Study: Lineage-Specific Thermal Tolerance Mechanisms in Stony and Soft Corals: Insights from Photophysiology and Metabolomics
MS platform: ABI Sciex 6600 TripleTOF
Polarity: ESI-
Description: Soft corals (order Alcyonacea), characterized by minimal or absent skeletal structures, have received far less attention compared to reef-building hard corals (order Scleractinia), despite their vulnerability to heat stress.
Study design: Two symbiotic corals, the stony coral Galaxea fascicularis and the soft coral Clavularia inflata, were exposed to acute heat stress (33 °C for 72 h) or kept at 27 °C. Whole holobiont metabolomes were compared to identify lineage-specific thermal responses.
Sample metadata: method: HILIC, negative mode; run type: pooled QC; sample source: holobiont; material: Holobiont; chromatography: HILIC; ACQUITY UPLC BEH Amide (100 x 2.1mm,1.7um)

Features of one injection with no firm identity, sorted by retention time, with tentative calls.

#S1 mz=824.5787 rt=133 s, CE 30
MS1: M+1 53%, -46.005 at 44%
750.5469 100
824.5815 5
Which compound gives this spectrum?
Composition C46H83NO9P-; not identified further.

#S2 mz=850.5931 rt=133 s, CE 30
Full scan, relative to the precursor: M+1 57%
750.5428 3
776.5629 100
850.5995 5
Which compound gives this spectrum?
Composition C48H85NO9P-; not identified further. A better scan would help confirm this.

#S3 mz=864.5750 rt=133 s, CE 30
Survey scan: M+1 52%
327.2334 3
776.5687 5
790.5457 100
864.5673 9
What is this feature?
Composition C48H83NO10P-; not identified further.

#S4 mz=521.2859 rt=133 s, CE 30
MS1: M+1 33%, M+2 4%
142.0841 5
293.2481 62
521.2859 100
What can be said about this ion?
Tentatively the lipid LPG 19:2 (C25H47O9P, [M-H]-). A better scan would help confirm this.
Peaks: 521.2859 = precursor; 293.2481 = C19H33O2-

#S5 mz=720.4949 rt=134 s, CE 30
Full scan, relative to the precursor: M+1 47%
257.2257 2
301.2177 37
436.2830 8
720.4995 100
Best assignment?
Tentatively the lipid PE O-36:6 (C41H72NO7P, [M-H]-).
Peaks: 720.4995 = precursor; 436.2830 = C21H43NO6P-; 301.2177 = C20H29O2-; 257.2257 = C19H29-

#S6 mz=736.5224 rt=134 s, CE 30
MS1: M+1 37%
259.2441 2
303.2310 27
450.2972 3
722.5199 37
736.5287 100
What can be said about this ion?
Composition C42H75NO7P-; not identified further.

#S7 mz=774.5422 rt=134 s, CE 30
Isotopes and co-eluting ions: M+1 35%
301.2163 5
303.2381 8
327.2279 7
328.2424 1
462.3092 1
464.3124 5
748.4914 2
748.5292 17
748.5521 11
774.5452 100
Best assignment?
Ion C45H77NO7P-, likely [M-H]- of C45H78NO7P; structure open. Class: Glycerophospholipids. A better scan would help confirm this.
Peaks: 774.5452 = precursor; 748.5292 = C43H75NO7P- loss of C2H2; 327.2279 = C15H36O5P-; 301.2163 = C20H29O2-

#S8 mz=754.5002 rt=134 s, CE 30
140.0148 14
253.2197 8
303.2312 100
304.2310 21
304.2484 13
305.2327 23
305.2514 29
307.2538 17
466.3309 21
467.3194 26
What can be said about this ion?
Probably PE 36:4;O, C41H74NO9P, as [M-H]-. A better scan would help confirm this. The spectrum may be mixed.
Peaks: 466.3309 = C23H49NO6P-; 305.2327 = C16H33O5-; 304.2484 = C16H34NO4-; 303.2312 = C20H31O2-
